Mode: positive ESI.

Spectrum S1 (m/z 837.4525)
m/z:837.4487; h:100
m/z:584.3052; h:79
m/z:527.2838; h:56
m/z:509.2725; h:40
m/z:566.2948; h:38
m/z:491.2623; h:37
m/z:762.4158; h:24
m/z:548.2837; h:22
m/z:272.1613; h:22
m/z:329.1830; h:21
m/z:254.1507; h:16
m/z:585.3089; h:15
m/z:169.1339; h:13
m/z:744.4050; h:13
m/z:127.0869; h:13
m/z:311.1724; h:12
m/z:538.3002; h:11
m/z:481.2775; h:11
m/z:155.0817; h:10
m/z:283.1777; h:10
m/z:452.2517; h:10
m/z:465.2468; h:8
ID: Tentative composition C42H61N8O10+. This ion alone may not settle the call. Eluted at 2.3 min.
Peaks: m/z 837.4487 C42H61N8O10+ precursor; m/z 744.4050 C37H56N6O10+•; m/z 584.3052 C25H42N7O9+; m/z 509.2725 C23H37N6O7+; m/z 465.2468 C21H33N6O6+; m/z 452.2517 C21H34N5O6+; m/z 254.1507 C12H20N3O3+; m/z 169.1339 C9H17N2O+; m/z 155.0817 C7H11N2O2+; m/z 127.0869 C6H11N2O+

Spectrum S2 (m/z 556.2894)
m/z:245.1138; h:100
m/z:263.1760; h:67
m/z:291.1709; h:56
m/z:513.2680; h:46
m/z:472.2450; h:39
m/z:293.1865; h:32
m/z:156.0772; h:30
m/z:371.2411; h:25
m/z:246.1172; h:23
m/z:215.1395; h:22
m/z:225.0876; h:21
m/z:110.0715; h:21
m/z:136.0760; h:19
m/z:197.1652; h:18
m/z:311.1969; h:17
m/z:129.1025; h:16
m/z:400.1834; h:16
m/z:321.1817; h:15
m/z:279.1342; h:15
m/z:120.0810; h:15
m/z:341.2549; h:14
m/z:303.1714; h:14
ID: Small ions: 156.0772 C6H10N3O2+, 136.0760 C8H10NO+, 110.0715 C5H8N3+. Commonly read as 136.0760 (tyrosine immonium), 110.0715 (histidine immonium), though other structures fit. Eluted at 2.3 min.

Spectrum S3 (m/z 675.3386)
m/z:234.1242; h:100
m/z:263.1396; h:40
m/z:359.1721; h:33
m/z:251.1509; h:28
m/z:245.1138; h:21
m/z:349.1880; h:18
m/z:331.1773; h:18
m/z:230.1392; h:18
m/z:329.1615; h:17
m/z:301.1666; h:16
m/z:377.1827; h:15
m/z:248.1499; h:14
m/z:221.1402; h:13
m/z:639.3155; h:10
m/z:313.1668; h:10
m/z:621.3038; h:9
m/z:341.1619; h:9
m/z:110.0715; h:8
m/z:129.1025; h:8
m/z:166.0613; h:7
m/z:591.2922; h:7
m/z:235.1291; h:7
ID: Tentative composition C32H47N6O10+. Eluted at 2.3 min.
Peaks: m/z 639.3155 C32H43N6O8+ (2 H2O lost); m/z 621.3038 C32H41N6O7+ (3 H2O lost); m/z 377.1827 C18H25N4O5+; m/z 359.1721 C18H23N4O4+; m/z 349.1880 C17H25N4O4+; m/z 341.1619 C18H21N4O3+; m/z 331.1773 C17H23N4O3+; m/z 329.1615 C17H21N4O3+; m/z 313.1668 C17H21N4O2+; m/z 301.1666 C16H21N4O2+; m/z 263.1396 C14H19N2O3+; m/z 251.1509 C12H19N4O2+; m/z 245.1138 C10H17N2O5+; m/z 234.1242 C12H16N3O2+; m/z 230.1392 C11H20NO4+; m/z 221.1402 C11H17N4O+; m/z 166.0613 C7H8N3O2+; m/z 110.0715 C5H8N3+

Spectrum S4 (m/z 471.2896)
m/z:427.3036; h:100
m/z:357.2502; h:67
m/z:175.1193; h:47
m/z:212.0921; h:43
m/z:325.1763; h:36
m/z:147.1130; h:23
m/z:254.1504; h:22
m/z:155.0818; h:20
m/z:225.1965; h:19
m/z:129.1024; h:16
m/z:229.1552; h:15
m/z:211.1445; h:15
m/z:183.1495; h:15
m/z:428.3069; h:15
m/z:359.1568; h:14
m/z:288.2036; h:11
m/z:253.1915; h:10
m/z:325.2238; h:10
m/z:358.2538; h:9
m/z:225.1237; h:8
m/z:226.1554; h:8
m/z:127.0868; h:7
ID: Small ions: 155.0818 C7H11N2O2+, 147.1130 C6H15N2O2+, 127.0868 C6H11N2O+. Eluted at 2.3 min.

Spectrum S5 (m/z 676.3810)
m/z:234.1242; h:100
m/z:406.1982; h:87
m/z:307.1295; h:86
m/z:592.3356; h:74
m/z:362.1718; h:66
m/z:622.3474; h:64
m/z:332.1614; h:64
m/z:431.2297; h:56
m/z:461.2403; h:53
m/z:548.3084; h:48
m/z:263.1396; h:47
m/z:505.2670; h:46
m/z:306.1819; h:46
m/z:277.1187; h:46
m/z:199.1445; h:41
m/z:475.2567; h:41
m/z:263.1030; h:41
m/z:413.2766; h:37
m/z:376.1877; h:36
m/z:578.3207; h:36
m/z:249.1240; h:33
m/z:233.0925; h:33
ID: Ranked ion formulas (unconfirmed): C35H54N3O10+, score 0.38. Eluted at 2.3 min.

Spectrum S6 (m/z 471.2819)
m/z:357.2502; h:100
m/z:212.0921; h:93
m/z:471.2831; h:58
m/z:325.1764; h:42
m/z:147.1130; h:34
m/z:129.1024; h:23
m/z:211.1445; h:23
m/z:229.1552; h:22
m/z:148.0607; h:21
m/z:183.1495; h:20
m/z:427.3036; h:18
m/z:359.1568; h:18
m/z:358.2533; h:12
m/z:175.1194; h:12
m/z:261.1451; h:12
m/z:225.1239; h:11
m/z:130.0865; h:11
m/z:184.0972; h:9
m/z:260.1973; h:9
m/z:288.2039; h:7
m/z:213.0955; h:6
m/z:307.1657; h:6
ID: C22H39N4O7+; most likely C22H38N4O7 as [M+H]+. No structure assigned. Eluted at 2.4 min.
Peaks: m/z 471.2831 C22H39N4O7+ precursor; m/z 359.1568 C14H23N4O7+; m/z 357.2502 C17H33N4O4+; m/z 325.1764 C16H25N2O5+; m/z 307.1657 C16H23N2O4+; m/z 261.1451 C11H21N2O5+; m/z 260.1973 C12H26N3O3+; m/z 229.1552 C11H21N2O3+; m/z 225.1239 C11H17N2O3+; m/z 212.0921 C10H14NO4+; m/z 211.1445 C11H19N2O2+; m/z 184.0972 C9H14NO3+; m/z 183.1495 C10H19N2O+; m/z 175.1194 C6H15N4O2+; m/z 148.0607 C5H10NO4+; m/z 147.1130 C6H15N2O2+; m/z 130.0865 C6H12NO2+

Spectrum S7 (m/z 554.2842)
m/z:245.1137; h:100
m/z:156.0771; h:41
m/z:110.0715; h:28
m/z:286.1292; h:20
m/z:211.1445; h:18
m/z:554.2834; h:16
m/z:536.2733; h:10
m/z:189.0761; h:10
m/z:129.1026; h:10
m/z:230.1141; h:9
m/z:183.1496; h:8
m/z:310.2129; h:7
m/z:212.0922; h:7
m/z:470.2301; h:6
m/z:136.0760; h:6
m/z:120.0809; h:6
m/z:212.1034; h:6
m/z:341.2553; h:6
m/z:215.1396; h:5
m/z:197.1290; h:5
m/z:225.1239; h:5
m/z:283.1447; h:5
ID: Ranked ion formulas (unconfirmed): C28H41N3NaO7+, score 0.33. Losses from the precursor: H2O to 536.2733. Small ions: 156.0771 C6H10N3O2+, 136.0760 C8H10NO+, 110.0715 C5H8N3+. Commonly read as 110.0715 (histidine immonium), though other structures fit. Eluted at 2.4 min.

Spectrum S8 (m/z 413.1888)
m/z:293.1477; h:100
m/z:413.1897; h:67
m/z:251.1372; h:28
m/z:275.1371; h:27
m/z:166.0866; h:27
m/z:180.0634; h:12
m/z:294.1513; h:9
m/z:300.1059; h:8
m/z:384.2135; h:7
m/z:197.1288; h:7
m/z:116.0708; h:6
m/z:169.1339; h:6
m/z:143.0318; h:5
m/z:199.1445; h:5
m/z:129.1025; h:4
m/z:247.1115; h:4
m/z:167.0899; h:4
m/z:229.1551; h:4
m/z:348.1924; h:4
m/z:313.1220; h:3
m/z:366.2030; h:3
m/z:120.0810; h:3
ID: C17H30N2NaO8+; most likely C17H30N2O8 as [M+Na]+. No structure assigned. This scan alone may not settle the call. Eluted at 2.4 min.
Peaks: m/z 413.1897 C17H30N2NaO8+ precursor; m/z 300.1059 C11H19NNaO7+; m/z 293.1477 C13H22N2NaO4+; m/z 275.1371 C13H20N2NaO3+; m/z 251.1372 C11H20N2NaO3+; m/z 199.1445 C10H19N2O2+; m/z 197.1288 C10H17N2O2+; m/z 180.0634 C7H11NNaO3+; m/z 169.1339 C9H17N2O+; m/z 166.0866 C9H12NO2+; m/z 143.0318 C4H8NaO4+; m/z 116.0708 C5H10NO2+

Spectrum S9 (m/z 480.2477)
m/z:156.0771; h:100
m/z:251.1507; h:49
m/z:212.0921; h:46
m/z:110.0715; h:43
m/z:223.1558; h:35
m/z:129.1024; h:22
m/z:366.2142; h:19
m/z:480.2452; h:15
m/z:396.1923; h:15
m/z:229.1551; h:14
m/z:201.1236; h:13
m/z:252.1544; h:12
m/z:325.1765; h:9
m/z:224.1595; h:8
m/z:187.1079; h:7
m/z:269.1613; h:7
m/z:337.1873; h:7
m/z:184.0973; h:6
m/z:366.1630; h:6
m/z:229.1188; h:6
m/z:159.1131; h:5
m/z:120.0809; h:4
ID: Tentative composition C22H34N5O7+. Eluted at 2.4 min.
Peaks: m/z 480.2452 C22H34N5O7+ precursor; m/z 366.2142 C17H28N5O4+; m/z 337.1873 C16H25N4O4+; m/z 325.1765 C16H25N2O5+; m/z 269.1613 C12H21N4O3+; m/z 251.1507 C12H19N4O2+; m/z 229.1551 C11H21N2O3+; m/z 229.1188 C10H17N2O4+; m/z 223.1558 C11H19N4O+; m/z 212.0921 C10H14NO4+; m/z 201.1236 C9H17N2O3+; m/z 187.1079 C8H15N2O3+; m/z 184.0973 C9H14NO3+; m/z 159.1131 C7H15N2O2+; m/z 156.0771 C6H10N3O2+; m/z 110.0715 C5H8N3+

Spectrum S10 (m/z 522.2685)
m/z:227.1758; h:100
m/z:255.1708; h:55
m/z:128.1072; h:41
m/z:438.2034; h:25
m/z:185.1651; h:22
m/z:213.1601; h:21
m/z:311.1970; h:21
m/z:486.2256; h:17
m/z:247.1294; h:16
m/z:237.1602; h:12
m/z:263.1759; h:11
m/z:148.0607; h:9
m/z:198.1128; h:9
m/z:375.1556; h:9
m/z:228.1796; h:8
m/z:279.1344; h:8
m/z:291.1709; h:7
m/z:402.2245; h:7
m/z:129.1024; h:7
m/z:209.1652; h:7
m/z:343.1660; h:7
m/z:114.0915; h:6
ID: Small ions: 148.0607 C5H10NO4+, 128.1072 C7H14NO+, 114.0915 C6H12NO+. Eluted at 2.4 min.

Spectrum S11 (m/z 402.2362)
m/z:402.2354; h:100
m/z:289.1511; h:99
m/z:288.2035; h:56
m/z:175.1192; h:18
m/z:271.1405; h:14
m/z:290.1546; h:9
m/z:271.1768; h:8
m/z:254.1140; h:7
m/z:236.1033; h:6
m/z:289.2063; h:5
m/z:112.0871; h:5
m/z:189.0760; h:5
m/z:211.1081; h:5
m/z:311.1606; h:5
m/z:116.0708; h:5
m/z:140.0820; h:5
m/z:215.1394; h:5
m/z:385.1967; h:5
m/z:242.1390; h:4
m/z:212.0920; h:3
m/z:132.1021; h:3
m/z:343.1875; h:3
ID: Tentative composition C17H32N5O6+. Eluted at 2.4 min.
Peaks: m/z 402.2354 C17H32N5O6+ precursor; m/z 311.1606 C15H23N2O5+ (C2H9N3O lost); m/z 289.1511 C11H21N4O5+; m/z 288.2035 C12H26N5O3+; m/z 271.1768 C12H23N4O3+; m/z 271.1405 C11H19N4O4+; m/z 254.1140 C11H16N3O4+; m/z 242.1390 C12H20NO4+; m/z 215.1394 C10H19N2O3+; m/z 211.1081 C10H15N2O3+; m/z 189.0760 C8H13O5+; m/z 175.1192 C6H15N4O2+; m/z 140.0820 C6H10N3O+; m/z 116.0708 C5H10NO2+; m/z 112.0871 C5H10N3+

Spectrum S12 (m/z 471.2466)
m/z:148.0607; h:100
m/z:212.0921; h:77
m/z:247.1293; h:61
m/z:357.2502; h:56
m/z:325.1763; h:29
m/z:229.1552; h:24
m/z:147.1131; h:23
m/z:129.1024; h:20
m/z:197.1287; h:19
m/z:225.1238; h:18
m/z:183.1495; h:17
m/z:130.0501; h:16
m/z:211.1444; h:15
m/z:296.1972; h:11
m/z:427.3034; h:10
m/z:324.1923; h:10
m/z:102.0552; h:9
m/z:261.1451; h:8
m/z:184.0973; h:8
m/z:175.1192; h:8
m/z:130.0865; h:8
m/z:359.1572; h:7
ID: C21H35N4O8+; most likely C21H34N4O8 as [M+H]+. No structure assigned. Eluted at 2.4 min.
Peaks: m/z 359.1572 C14H23N4O7+; m/z 357.2502 C17H33N4O4+; m/z 325.1763 C16H25N2O5+; m/z 324.1923 C16H26N3O4+; m/z 296.1972 C15H26N3O3+; m/z 261.1451 C11H21N2O5+; m/z 247.1293 C10H19N2O5+; m/z 229.1552 C11H21N2O3+; m/z 225.1238 C11H17N2O3+; m/z 212.0921 C10H14NO4+; m/z 211.1444 C11H19N2O2+; m/z 197.1287 C10H17N2O2+; m/z 184.0973 C9H14NO3+; m/z 183.1495 C10H19N2O+; m/z 175.1192 C6H15N4O2+; m/z 148.0607 C5H10NO4+; m/z 147.1131 C6H15N2O2+; m/z 130.0865 C6H12NO2+; m/z 130.0501 C5H8NO3+; m/z 102.0552 C4H8NO2+

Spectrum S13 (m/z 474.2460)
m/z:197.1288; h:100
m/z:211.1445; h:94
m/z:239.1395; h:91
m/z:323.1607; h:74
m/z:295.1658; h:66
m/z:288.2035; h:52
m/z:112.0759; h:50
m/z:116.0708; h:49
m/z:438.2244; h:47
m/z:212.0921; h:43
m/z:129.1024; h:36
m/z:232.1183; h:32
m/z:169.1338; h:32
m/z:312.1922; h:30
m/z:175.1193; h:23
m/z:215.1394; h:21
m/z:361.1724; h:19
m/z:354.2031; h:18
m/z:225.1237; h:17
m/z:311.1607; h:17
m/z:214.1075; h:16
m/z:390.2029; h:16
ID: C21H36N3O9+; most likely C21H35N3O9 as [M+H]+. No structure assigned. Eluted at 2.4 min.
Peaks: m/z 438.2244 C21H32N3O7+ (2 H2O lost); m/z 390.2029 C20H28N3O5+ (CH8O4 lost); m/z 361.1724 C16H27NO8+•; m/z 354.2031 C17H28N3O5+; m/z 323.1607 C16H23N2O5+; m/z 312.1922 C15H26N3O4+; m/z 311.1607 C15H23N2O5+; m/z 295.1658 C15H23N2O4+; m/z 239.1395 C12H19N2O3+; m/z 232.1183 C10H18NO5+; m/z 225.1237 C11H17N2O3+; m/z 215.1394 C10H19N2O3+; m/z 214.1075 C10H16NO4+; m/z 212.0921 C10H14NO4+; m/z 211.1445 C11H19N2O2+; m/z 197.1288 C10H17N2O2+; m/z 169.1338 C9H17N2O+; m/z 116.0708 C5H10NO2+; m/z 112.0759 C6H10NO+

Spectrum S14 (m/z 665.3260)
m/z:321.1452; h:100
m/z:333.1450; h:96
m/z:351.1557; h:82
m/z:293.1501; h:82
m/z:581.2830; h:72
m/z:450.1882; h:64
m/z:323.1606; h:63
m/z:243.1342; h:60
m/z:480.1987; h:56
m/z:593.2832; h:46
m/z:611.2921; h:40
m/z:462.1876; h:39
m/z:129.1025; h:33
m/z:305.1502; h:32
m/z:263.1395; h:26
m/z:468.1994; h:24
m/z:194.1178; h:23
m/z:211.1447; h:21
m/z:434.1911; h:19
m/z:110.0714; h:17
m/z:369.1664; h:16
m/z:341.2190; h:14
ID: Losses from the precursor: C12H20O10 to 341.2190. Small ions: 110.0714 C5H8N3+. Commonly read as 110.0714 (histidine immonium), though other structures fit. Eluted at 2.4 min.

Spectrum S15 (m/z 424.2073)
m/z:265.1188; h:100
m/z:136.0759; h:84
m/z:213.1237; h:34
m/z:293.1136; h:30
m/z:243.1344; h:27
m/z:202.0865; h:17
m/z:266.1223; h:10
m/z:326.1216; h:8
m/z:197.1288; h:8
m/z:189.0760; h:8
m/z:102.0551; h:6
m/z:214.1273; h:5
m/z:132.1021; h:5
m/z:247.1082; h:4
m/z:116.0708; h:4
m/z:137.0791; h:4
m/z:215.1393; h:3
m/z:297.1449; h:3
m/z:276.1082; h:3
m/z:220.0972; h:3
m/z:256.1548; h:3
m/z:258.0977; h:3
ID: Tentatively Tyr-Leu-Glu, CC(C)CC(NC(=O)C(N)Cc1ccc(O)cc1)C(=O)NC(CCC(=O)O)C(=O)O or a related isomer (C20H29N3O7, [M+H]+). Eluted at 2.4 min.
Peaks: m/z 293.1136 C14H17N2O5+; m/z 265.1188 C13H17N2O4+; m/z 247.1082 C13H15N2O3+; m/z 243.1344 C11H19N2O4+; m/z 213.1237 C10H17N2O3+; m/z 202.0865 C12H12NO2+; m/z 197.1288 C10H17N2O2+; m/z 189.0760 C8H13O5+; m/z 136.0759 C8H10NO+; m/z 132.1021 C6H14NO2+; m/z 116.0708 C5H10NO2+; m/z 102.0551 C4H8NO2+

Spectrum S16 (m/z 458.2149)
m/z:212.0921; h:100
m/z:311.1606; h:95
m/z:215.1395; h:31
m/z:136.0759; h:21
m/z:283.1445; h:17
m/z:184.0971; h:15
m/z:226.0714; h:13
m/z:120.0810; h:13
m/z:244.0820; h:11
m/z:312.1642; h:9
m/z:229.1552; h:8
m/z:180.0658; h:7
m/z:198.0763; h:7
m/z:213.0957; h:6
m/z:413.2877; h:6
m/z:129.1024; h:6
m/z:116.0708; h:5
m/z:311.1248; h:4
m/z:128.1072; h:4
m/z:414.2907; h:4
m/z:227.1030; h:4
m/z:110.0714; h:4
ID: C20H32N3O9+; most likely C20H31N3O9 as [M+H]+. No structure assigned. Eluted at 2.4 min.
Peaks: m/z 311.1606 C15H23N2O5+; m/z 311.1248 C14H19N2O6+; m/z 283.1445 C17H19N2O2+; m/z 244.0820 C10H14NO6+; m/z 229.1552 C11H21N2O3+; m/z 226.0714 C10H12NO5+; m/z 215.1395 C10H19N2O3+; m/z 212.0921 C10H14NO4+; m/z 198.0763 C9H12NO4+; m/z 184.0971 C9H14NO3+; m/z 180.0658 C9H10NO3+; m/z 136.0759 C8H10NO+; m/z 116.0708 C5H10NO2+

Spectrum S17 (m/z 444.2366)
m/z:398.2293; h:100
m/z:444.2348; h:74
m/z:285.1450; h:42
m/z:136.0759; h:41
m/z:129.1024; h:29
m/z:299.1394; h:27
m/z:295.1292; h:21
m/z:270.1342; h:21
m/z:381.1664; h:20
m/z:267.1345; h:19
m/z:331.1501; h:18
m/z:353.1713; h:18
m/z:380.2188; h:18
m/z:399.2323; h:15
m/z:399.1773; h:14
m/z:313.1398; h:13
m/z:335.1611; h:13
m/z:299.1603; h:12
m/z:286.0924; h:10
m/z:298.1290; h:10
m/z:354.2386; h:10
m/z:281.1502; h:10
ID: Reads as calcium adduct ion (CaC17H39N3O6Na+). Eluted at 2.4 min.

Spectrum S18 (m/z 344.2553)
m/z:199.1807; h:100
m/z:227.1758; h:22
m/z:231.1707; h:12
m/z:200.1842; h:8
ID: Tentatively Ile-Leu-Val, CCC(C)C(N)C(=O)NC(CC(C)C)C(=O)NC(C(=O)O)C(C)C or a related isomer (C17H33N3O4, [M+H]+). Eluted at 2.4 min.
Ranked candidates for C17H33N3O4 [M+H]+: 5% Leu-Leu-Val, CC(C)CC(N)C(=O)NC(CC(C)C)C(=O)NC(C(=O)O)C(C)C; 5% Ile-Ile-Val, CCC(C)C(N)C(=O)NC(C(=O)NC(C(=O)O)C(C)C)C(C)CC; 4% Ile-Leu-Val, CCC(C)C(N)C(=O)NC(CC(C)C)C(=O)NC(C(=O)O)C(C)C; 3% Leu-Ile-Val, CCC(C)C(NC(=O)C(N)CC(C)C)C(=O)NC(C(=O)O)C(C)C; 83% other
Peaks: m/z 231.1707 C11H23N2O3+; m/z 227.1758 C12H23N2O2+; m/z 199.1807 C11H23N2O+

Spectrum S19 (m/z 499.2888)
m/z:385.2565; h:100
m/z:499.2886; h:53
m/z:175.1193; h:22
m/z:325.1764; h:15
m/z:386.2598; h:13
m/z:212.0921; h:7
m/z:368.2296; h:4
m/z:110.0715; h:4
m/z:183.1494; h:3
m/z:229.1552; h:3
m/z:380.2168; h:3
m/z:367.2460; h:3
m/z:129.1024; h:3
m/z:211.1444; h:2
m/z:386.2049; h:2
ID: Tentative composition C22H39N6O7+. Eluted at 2.4 min.
Peaks: m/z 499.2886 C22H39N6O7+ precursor; m/z 385.2565 C17H33N6O4+; m/z 325.1764 C16H25N2O5+; m/z 212.0921 C10H14NO4+; m/z 175.1193 C6H15N4O2+

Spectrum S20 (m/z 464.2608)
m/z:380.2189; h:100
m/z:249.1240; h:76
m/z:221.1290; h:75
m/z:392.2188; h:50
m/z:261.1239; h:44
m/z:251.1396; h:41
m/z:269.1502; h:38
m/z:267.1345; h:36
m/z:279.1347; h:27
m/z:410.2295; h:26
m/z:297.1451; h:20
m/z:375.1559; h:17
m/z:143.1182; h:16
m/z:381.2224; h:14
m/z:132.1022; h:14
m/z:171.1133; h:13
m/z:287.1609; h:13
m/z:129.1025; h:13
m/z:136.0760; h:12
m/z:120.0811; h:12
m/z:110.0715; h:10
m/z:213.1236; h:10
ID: Tentative composition C20H38N3O9+. This ion alone may not settle the call. Eluted at 2.4 min.
Peaks: m/z 410.2295 C20H32N3O6+ (3 H2O lost); m/z 392.2188 C20H30N3O5+ (H8O4 lost); m/z 380.2189 C19H30N3O5+ (CH8O4 lost); m/z 287.1609 C13H23N2O5+; m/z 269.1502 C13H21N2O4+; m/z 251.1396 C13H19N2O3+; m/z 249.1240 C13H17N2O3+; m/z 221.1290 C12H17N2O2+; m/z 213.1236 C10H17N2O3+; m/z 171.1133 C8H15N2O2+; m/z 143.1182 C7H15N2O+; m/z 136.0760 C8H10NO+; m/z 132.1022 C6H14NO2+; m/z 110.0715 C5H8N3+

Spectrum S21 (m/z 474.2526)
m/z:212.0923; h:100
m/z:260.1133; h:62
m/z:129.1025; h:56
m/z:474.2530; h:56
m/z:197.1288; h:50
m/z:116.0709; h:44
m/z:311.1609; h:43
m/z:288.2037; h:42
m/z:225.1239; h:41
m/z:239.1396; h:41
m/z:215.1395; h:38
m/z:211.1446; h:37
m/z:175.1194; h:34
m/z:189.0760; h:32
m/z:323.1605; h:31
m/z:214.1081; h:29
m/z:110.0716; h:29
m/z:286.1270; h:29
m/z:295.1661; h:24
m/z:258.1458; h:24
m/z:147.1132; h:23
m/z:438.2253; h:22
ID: Small ions: 147.1132 C6H15N2O2+, 116.0709 C5H10NO2+, 110.0716 C5H8N3+. Commonly read as 110.0716 (histidine immonium), though other structures fit. Eluted at 2.5 min.

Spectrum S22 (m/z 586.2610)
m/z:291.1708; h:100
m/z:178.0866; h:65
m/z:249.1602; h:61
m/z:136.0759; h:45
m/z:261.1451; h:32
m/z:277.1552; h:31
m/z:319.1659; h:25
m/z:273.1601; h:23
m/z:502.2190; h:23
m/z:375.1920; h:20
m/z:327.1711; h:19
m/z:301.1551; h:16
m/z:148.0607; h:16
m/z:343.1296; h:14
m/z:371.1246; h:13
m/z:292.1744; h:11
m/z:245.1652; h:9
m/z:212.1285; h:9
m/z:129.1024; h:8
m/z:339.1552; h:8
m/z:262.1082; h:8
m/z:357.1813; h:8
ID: Tentative composition C26H40N3O12+. Eluted at 2.5 min.
Peaks: m/z 502.2190 C25H32N3O8+ (CH8O4 lost); m/z 375.1920 C20H27N2O5+; m/z 357.1813 C20H25N2O4+; m/z 339.1552 C16H23N2O6+; m/z 327.1711 C19H23N2O3+; m/z 319.1659 C17H23N2O4+; m/z 301.1551 C17H21N2O3+; m/z 291.1708 C16H23N2O3+; m/z 277.1552 C15H21N2O3+; m/z 273.1601 C16H21N2O2+; m/z 262.1082 C14H16NO4+; m/z 261.1451 C11H21N2O5+; m/z 249.1602 C14H21N2O2+; m/z 245.1652 C15H21N2O+; m/z 212.1285 C11H18NO3+; m/z 178.0866 C10H12NO2+; m/z 148.0607 C5H10NO4+; m/z 136.0759 C8H10NO+

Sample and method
Sample origin: Methylibium sp. YR605
Instrument: Q Exactive
Strain: Methylibium sp. YR605
Medium: R2A
Extract: methanol-water (1:1)
Method: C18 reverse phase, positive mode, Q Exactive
Material: culture supernatant
Data set: Populus trees 153 microbial isolates
